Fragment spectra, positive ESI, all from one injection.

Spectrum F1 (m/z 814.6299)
(184.028 100%) = C8H9O3P+• / (536.432 4%) / (537.394 3%) / (796.762 8%)
Assignment: Best ion formula, uncertain: C46H89NO8P+. Likely class: Glycerophospholipids. A better scan would help confirm this. RT = 22.7 min

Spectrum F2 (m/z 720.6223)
(104.107 56%) = C5H14NO+ / (115.086 3%) / (164.093 100%) / (165.097 25%) / (184.073 72%) = C5H15NO4P+
Assignment: Best ion formula, uncertain: C41H87NO6P+. Likely class: Glycerophospholipids. RT = 22.7 min

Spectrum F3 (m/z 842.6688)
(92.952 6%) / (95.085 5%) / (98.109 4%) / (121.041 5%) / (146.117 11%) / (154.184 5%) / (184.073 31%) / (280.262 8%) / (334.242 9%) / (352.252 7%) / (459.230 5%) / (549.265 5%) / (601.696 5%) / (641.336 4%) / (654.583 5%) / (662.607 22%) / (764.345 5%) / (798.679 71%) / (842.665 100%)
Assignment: Losses from the precursor: CO2 to 798.679, C6H12O6 to 662.607. Small ions: 95.085 C7H11+. RT = 22.4 min

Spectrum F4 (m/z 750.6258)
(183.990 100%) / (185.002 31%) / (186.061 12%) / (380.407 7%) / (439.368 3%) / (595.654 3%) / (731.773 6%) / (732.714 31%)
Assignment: Best ion formula, uncertain: C42H87NO7P+. What was isolated is the M+2 isotope of that ion. RT = 22.5 min

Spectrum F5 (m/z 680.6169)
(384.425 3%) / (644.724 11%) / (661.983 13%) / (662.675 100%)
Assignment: Likely inorganic or metal-containing ion. RT = 22.8 min

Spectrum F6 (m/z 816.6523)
(183.987 36%) / (185.011 9%) / (185.997 3%) / (636.654 4%) / (654.628 100%) = C45H82O2+• / (798.765 25%)
Assignment: Ion C46H90NO10+, likely [M+H]+ of C46H89NO10; structure open. A better scan would help confirm this. RT = 22.5 min

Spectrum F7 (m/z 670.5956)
(93.069 4%) = C7H9+ / (95.085 17%) = C7H11+ / (97.101 8%) = C7H13+ / (107.085 6%) = C8H11+ / (109.101 12%) = C8H13+ / (111.116 5%) = C8H15+ / (119.085 9%) = C9H11+ / (121.101 8%) = C9H13+ / (123.116 8%) = C9H15+ / (133.101 10%) = C10H13+ / (135.116 7%) = C10H15+ / (137.132 6%) = C10H17+ / (147.116 5%) = C11H15+ / (219.210 4%) / (233.226 4%) = C17H29+ / (245.226 17%) = C18H29+ / (250.252 12%) = C17H32N+ / (262.252 97%) = C18H32N+ / (263.236 25%) = C18H31O+ / (268.263 4%) = C17H34NO+ / (278.247 9%) = C18H32NO+ / (280.262 100%) = C18H34NO+ / (296.258 8%) = C18H34NO2+ / (298.273 47%) = C18H36NO2+ / (316.283 9%) = C18H38NO3+ / (319.299 5%) = C22H39O+ / (336.324 8%) = C22H42NO+ / (337.310 7%) = C22H41O2+ / (338.268 11%) = C20H36NO3+ / (354.336 4%) = C22H44NO2+ / (372.345 5%) = C22H46NO3+ / (396.345 5%) = C24H46NO3+ / (598.555 7%) = C40H72NO2+ (H8O4 lost) / (616.565 29%) = C40H74NO3+ (3 H2O lost) / (634.574 60%) = C40H76NO4+ (2 H2O lost) / (652.585 81%) = C40H78NO5+ (H2O lost)
Assignment: Tentatively the lipid Cer 40:1;O5 (C40H79NO6, [M+H]+). RT = 22.4 min

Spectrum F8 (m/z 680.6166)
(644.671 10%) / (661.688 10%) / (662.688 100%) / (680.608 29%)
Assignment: Likely inorganic or metal-containing ion. RT = 22.6 min

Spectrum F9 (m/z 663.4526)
(551.433 5%) / (552.443 9%) / (607.507 41%) / (608.436 100%) = C39H61O3P+• / (646.694 13%)
Assignment: Tentatively Tris(2,4-di-tert-butylphenyl)phosphate, CC(C)(C)c1ccc(OP(=O)(Oc2ccc(C(C)(C)C)cc2C(C)(C)C)Oc2ccc(C(C)(C)C)cc2C(C)(C)C)c(C(C)(C)C)c1 (C42H63O4P, [M+H]+). A better scan would help confirm this. RT = 22.4 min.
Ranked candidates for C42H63O4P [M+H]+: Tris(2,4-di-tert-butylphenyl)phosphate, CC(C)(C)c1ccc(OP(=O)(Oc2ccc(C(C)(C)C)cc2C(C)(C)C)Oc2ccc(C(C)(C)C)cc2C(C)(C)C)c(C(C)(C)C)c1 (55%); none of these (45%)

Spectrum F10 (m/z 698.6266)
(94.065 3%) / (95.049 6%) = C6H7O+ / (95.085 7%) = C7H11+ / (109.101 3%) / (155.142 4%) / (169.158 5%) = C11H21O+ / (243.210 6%) = C18H27+ / (249.221 4%) = C17H29O+ / (260.237 8%) = C18H30N+ / (261.221 18%) = C18H29O+ / (266.247 8%) = C17H32NO+ / (278.247 51%) = C18H32NO+ / (279.231 11%) = C18H31O2+ / (296.258 42%) = C18H34NO2+ / (314.268 17%) = C18H36NO3+ / (366.373 3%) / (384.383 14%) = C24H50NO2+ / (626.584 5%) = C42H76NO2+ (H8O4 lost) / (644.596 12%) = C42H78NO3+ (3 H2O lost) / (662.606 63%) = C42H80NO4+ (2 H2O lost) / (679.602 7%) / (680.614 100%) = C42H82NO5+ (H2O lost) / (698.621 12%) = C42H84NO6+ (precursor)
Assignment: Ion C42H84NO6+, likely [M+H]+ of C42H83NO6; structure open. RT = 22.8 min

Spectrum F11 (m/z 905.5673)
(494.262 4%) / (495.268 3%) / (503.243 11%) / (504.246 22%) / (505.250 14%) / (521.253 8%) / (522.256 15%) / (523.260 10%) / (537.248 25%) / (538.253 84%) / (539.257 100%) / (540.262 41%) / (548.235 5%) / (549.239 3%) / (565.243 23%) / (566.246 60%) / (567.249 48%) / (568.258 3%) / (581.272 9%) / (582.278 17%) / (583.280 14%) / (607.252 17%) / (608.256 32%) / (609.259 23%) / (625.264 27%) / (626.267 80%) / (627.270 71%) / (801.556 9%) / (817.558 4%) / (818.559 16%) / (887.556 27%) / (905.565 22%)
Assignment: Tentatively C=Cc1c(C)c2cc3nc(c4c5nc(cc6[nH]c(cc1[nH]2)c(C)c6CC)C(C)=C5C(=O)OC4(O)C(=O)OC)C(CCC(=O)OCC=C(C)CCCC(C)CCCC(C)CCCC(C)C)C3C or a related isomer (C55H74N4O7, [M+H]+). What was isolated is the M+2 isotope of that ion. RT = 22.8 min

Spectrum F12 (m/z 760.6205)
(183.999 73%) = C3H7NO6P+ / (605.579 100%) / (619.547 3%) / (741.780 6%) / (742.703 16%)
Assignment: Best ion formula, uncertain: C43H87NO7P+. A better scan would help confirm this. RT = 22.6 min

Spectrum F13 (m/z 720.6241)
(104.107 13%) = C5H14NO+ / (115.086 1%) / (125.000 1%) / (184.073 17%) = C5H15NO4P+ / (720.624 100%) = C41H87NO6P+ (precursor)
Assignment: Tentatively the lipid LPC O-33:0 (C41H86NO6P, [M+H]+). RT = 22.6 min

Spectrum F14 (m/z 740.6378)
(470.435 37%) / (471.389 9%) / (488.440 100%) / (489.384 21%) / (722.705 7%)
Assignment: Composition C44H86NO7+; not identified further. Likely class: Glycerolipids. A better scan would help confirm this. RT = 22.5 min

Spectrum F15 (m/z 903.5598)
(537.323 18%) / (581.387 3%) / (607.343 5%) / (624.514 7%) = C44H66NO+ / (625.327 98%) / (859.598 3%) / (885.592 100%)
Assignment: Best ion formula, uncertain: C55H75N4O7+. A better scan would help confirm this. RT = 22.7 min

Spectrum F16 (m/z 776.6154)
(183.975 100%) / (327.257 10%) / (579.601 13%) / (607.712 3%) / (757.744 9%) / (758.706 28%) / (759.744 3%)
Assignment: Best ion formula, uncertain: C43H87NO8P+. A better scan would help confirm this. Much of the strong signal is not assigned to this ion. RT = 22.6 min

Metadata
Source given for the study: soil microbial community
MS platform: LTQ Orbitrap Velos Pro
Method: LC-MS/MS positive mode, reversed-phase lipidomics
Treatment: dry soil, no rewetting
Material: arid grassland soil
Time: 0 min after wet-up
Title: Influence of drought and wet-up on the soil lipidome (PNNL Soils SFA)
